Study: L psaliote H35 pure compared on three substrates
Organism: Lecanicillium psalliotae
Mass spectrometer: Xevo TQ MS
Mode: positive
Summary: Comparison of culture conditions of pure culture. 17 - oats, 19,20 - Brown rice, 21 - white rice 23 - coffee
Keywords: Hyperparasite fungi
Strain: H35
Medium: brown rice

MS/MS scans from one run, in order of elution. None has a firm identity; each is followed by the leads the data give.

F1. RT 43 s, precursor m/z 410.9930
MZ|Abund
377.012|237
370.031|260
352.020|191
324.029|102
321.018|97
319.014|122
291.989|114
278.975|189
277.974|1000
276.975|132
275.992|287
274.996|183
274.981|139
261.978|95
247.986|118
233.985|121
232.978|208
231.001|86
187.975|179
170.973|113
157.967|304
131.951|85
Candidate ion formulas, none certain: C10H13N4O8P2S+, score 0.37. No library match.

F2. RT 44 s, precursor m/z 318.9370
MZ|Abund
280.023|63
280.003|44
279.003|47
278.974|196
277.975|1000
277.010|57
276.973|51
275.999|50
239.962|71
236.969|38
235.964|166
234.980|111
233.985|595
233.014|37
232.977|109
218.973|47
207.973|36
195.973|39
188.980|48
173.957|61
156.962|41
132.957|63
Likely inorganic or metal-containing ion.

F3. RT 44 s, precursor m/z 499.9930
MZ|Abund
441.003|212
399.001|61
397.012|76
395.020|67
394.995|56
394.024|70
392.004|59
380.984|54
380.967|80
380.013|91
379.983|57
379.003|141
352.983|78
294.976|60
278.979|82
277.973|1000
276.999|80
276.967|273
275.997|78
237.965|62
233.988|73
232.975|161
Likely inorganic or metal-containing ion.
